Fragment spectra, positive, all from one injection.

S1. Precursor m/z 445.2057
159.078 12
171.117 11 C13H15+
176.077 11
187.102 13
193.085 14 C11H13O3+
217.127 17
229.124 26 C15H17O2+
235.131 19 C14H19O3+
239.136 14
247.134 20 C15H19O3+ (C6H14O7 lost)
248.142 17 C15H20O3+•
265.141 100 C15H21O4+ (C6H12O6 lost)
266.142 31
429.216 11
Tentatively dihydrophaseic acid 4-O-glucoside, CC(C=CC1(O)C2(C)COC1(C)CC(OC1OC(CO)C(O)C(O)C1O)C2)=CC(=O)O or a related isomer (C21H32O10, [M+H]+). Confidence 0.58. Elutes at 2.7 min.
Possible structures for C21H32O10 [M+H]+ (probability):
dihydrophaseic acid 4-O-glucoside, CC(C=CC1(O)C2(C)COC1(C)CC(OC1OC(CO)C(O)C(O)C1O)C2)=CC(=O)O: 0.47
other: 0.53

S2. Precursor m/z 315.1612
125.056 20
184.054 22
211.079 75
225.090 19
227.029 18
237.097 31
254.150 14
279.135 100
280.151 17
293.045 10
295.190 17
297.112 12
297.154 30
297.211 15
The ion is C19H23O4+. This scan alone may not settle the call. Some main peaks are unassigned, so the spectrum may be mixed. Elutes at 3.6 min.

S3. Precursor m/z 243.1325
86.098 16 C5H12N+ (C6H7NO4 lost)
121.101 15 C9H13+ (C2H6N2O4 lost)
132.107 20
138.023 6
197.129 86 C10H17N2O2+ (CH2O2 lost)
199.963 19
203.975 20
207.134 11
217.072 15
219.054 18
225.122 18 C11H17N2O3+ (H2O lost)
226.092 10
243.133 100 C11H19N2O4+ (precursor)
Ion C11H19N2O4+, likely [M+H]+ of C11H18N2O4; structure open. Class: Carboxylic acids and derivatives. Confidence 0.81. Elutes at 2.5 min.
Possible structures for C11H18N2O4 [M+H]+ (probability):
Pyroglutamylleucine, CC(C)CC(NC(=O)C1CCC(=O)N1)C(=O)O: 0.37
PyroglutamylIsoleucine, CCC(C)C(NC(=O)C1CCC(=O)N1)C(=O)O: 0.25
other: 0.38

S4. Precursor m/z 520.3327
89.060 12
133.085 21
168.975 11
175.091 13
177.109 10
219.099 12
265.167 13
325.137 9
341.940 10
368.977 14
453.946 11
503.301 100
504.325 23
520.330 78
Best ion formula, uncertain: C22H50NO12+. This scan alone may not settle the call. Elutes at 2.9 min.

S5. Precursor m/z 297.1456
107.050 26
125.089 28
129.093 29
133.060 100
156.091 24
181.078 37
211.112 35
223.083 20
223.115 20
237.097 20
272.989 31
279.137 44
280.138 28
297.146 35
The ion is C19H21O3+. This scan alone may not settle the call. Some main peaks are unassigned, so the spectrum may be mixed. Elutes at 3.4 min.

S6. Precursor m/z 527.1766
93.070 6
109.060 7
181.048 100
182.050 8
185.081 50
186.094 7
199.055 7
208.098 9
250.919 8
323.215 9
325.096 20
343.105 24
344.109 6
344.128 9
Best ion formula, uncertain: C24H31O13+. This scan alone may not settle the call. Some main peaks are unassigned, so the spectrum may be mixed. Elutes at 3.4 min.

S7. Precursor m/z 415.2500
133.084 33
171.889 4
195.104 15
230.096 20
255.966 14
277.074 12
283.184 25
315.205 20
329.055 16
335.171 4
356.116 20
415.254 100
The ion is C18H39O10+. This scan alone may not settle the call. Some main peaks are unassigned, so the spectrum may be mixed. Elutes at 2.7 min.

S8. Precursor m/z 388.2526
89.064 13
113.056 7
133.083 9
163.042 9
177.117 13
179.130 12 C11H17NO+•
239.153 7
295.186 8
324.161 10
340.183 9
371.225 100 C16H35O9+ (NH3 lost)
372.237 20
386.232 7
388.258 32 C16H38NO9+ (precursor)
[M+NH4]+ of C16H34O9, probably Octaethylene glycol, OCCOCCOCCOCCOCCOCCOCCOCCO. Class: Organooxygen compounds. This scan alone may not settle the call. Confidence 0.85. Elutes at 2.6 min.
Possible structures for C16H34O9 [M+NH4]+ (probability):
Octaethylene glycol, OCCOCCOCCOCCOCCOCCOCCOCCO: 0.85
other: 0.15

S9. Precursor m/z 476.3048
89.061 11
132.100 7
221.080 14 C12H13O4+
221.125 9
284.180 7
313.837 12
359.096 7
373.124 6
415.266 7
432.151 9
459.281 95 C20H43O11+ (NH3 lost)
460.281 34
473.160 8
476.303 100 C20H46NO11+ (precursor)
[M+NH4]+ of C20H42O11, probably decaethylene glycol, OCCOCCOCCOCCOCCOCCOCCOCCOCCOCCO. This scan alone may not settle the call. Confidence 0.78. Elutes at 2.9 min.
Possible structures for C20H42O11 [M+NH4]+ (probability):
decaethylene glycol, OCCOCCOCCOCCOCCOCCOCCOCCOCCOCCO: 0.78
other: 0.22

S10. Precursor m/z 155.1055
83.048 9
95.086 62 C7H11+ (C2H4O2 lost)
109.100 26 C8H13+ (CH2O2 lost)
111.081 12 C7H11O+ (C2H4O lost)
113.966 13
129.056 17
138.101 15
155.105 100 C9H15O2+ (precursor)
Best ion formula, uncertain: C9H15O2+. Confidence 0.54. Elutes at 3.7 min.

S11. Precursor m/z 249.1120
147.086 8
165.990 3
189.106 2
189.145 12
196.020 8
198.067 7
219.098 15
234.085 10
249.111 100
Best ion formula, uncertain: C14H17O4+. This scan alone may not settle the call. Elutes at 2.9 min.

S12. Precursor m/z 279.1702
86.095 7
120.078 74
121.084 16
132.103 8
166.080 6
172.976 12
197.076 6
205.091 12
218.042 10
221.126 7
233.164 27 C14H21N2O+ (CH2O2 lost)
238.931 8
254.088 5
279.171 100 C15H23N2O3+ (precursor)
[M+H]+ of C15H22N2O3; probably H-Leu-Phe-OH, CC(C)CC(N)C(=O)NC(Cc1ccccc1)C(=O)O or a near isomer. Class: Carboxylic acids and derivatives. This scan alone may not settle the call. Confidence 0.80. Elutes at 2.8 min.
Possible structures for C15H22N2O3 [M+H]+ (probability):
H-Leu-Phe-OH, CC(C)CC(N)C(=O)NC(Cc1ccccc1)C(=O)O: 0.31
H-Ile-Phe, CCC(C)C(N)C(=O)NC(Cc1ccccc1)C(=O)O: 0.12
2-(2-aminohexanoylamino)-3-phenylpropanoic acid, CCCCC(N)C(=O)NC(Cc1ccccc1)C(=O)O: 0.05
H-Phe-Leu-OH, CC(C)CC(NC(=O)C(N)Cc1ccccc1)C(=O)O: 0.04
other: 0.48

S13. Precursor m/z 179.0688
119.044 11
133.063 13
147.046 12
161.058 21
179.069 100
Best ion formula, uncertain: C10H11O3+. This scan alone may not settle the call. Elutes at 3.2 min.

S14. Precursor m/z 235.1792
86.096 31 C5H12N+ (C9H11NO lost)
208.165 3
219.098 11
235.182 100 C14H23N2O+ (precursor)
Ion C14H23N2O+, likely [M+H]+ of C14H22N2O; structure open. Confidence 0.84. Elutes at 3.1 min.

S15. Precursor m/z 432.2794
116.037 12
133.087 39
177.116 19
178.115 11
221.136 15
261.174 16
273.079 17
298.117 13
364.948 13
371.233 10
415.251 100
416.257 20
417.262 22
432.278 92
Best ion formula, uncertain: C18H42NO10+. This scan alone may not settle the call. Elutes at 2.7 min.

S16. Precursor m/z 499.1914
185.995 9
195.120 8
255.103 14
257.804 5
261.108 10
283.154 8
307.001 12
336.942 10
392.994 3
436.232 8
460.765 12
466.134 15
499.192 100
Best ion formula, uncertain: C25H32NaO9+. Another ion of the same compound would help confirm this. Elutes at 3.4 min.

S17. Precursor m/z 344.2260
89.054 7
163.074 11
177.120 10
181.044 8
187.110 9 C13H15O+ (CH19NO7 lost)
215.093 6
217.079 6
262.033 5
291.975 6
311.138 6
327.202 100 C14H31O8+ (NH3 lost)
328.200 19
342.205 6
344.226 14 C14H34NO8+ (precursor)
[M+NH4]+ of C14H30O8, probably heptaethylene glycol, OCCOCCOCCOCCOCCOCCOCCO. This scan alone may not settle the call. Confidence 0.87. Elutes at 2.5 min.
Possible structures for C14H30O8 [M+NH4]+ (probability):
heptaethylene glycol, OCCOCCOCCOCCOCCOCCOCCO: 0.87
other: 0.13

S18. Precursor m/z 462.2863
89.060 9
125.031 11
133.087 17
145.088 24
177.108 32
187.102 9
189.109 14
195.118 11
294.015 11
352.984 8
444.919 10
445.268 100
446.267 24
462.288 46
Small ions: 133.087 C6H13O3+, 89.060 C4H9O2+. Possible markers: 133.087 (polyethylene glycol unit). No confident formula. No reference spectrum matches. Elutes at 2.6 min.

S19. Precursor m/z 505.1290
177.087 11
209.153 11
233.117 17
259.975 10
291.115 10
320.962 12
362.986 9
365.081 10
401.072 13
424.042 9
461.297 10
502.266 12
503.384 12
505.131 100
Best ion formula, uncertain: C22H26NaO12+. This scan alone may not settle the call. Elutes at 3.1 min.

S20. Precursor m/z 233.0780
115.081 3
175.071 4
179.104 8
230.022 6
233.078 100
Best ion formula, uncertain: C11H14NaO4+. This scan alone may not settle the call. Elutes at 3.4 min.

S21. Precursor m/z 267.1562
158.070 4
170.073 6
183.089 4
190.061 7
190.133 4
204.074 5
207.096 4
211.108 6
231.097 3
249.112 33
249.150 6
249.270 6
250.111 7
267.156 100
Best ion formula, uncertain: C13H24NaO4+. This scan alone may not settle the call. Elutes at 3.1 min.

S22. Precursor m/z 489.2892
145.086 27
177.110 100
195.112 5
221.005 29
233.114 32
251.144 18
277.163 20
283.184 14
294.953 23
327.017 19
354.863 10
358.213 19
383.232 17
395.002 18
Best ion formula, uncertain: C21H45O12+. This scan alone may not settle the call. Some main peaks are unassigned, so the spectrum may be mixed. Elutes at 2.7 min.

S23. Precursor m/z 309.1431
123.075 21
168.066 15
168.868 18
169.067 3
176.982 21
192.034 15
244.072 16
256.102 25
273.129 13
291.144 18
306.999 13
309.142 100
Best ion formula, uncertain: C15H21N2O5+. This scan alone may not settle the call. Elutes at 3.1 min.

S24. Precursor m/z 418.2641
133.083 14
234.040 13
252.151 16
293.983 17
305.008 7
326.315 11
334.080 7
343.157 9
375.990 5
401.237 100 C17H37O10+ (NH3 lost)
401.857 6
402.241 26
403.235 8
418.259 9
Ion C17H40NO10+, likely [M+NH4]+ of C17H36O10; structure open. Class: Glycerolipids. This scan alone may not settle the call. Confidence 0.80. Elutes at 2.5 min.

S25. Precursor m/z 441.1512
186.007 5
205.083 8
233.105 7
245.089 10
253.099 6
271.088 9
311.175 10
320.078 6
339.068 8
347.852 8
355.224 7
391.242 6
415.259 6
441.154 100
Best ion formula, uncertain: C22H26NaO8+. This scan alone may not settle the call. Elutes at 3.8 min.

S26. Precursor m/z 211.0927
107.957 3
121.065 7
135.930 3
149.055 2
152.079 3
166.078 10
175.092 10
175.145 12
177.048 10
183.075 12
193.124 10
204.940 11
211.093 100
Best ion formula, uncertain: C9H16NaO4+. This scan alone may not settle the call. Elutes at 3.3 min.

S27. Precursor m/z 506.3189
167.075 13
189.111 12 C9H17O4+
209.135 8
233.140 9 C11H21O5+
243.010 9
253.740 8
287.050 10
325.107 7
360.178 8
391.139 7
489.288 100 C21H45O12+ (NH3 lost)
489.790 8
490.290 16
491.296 8
Ion C21H48NO12+, likely [M+NH4]+ of C21H44O12; structure open. Class: Glycerolipids. This scan alone may not settle the call. Confidence 0.88. Elutes at 2.7 min.

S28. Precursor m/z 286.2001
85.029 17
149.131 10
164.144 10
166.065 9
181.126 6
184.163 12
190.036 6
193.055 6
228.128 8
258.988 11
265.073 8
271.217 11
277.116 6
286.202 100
Best ion formula, uncertain: C15H28NO4+. This scan alone may not settle the call. Elutes at 3.4 min.

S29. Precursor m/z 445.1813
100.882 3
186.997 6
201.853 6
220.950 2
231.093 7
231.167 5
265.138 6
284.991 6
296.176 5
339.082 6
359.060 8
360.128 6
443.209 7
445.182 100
Best ion formula, uncertain: C22H30NaO8+. This scan alone may not settle the call. Elutes at 3.3 min.

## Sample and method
Organism: Homo sapiens
MS platform: maXis
Preparation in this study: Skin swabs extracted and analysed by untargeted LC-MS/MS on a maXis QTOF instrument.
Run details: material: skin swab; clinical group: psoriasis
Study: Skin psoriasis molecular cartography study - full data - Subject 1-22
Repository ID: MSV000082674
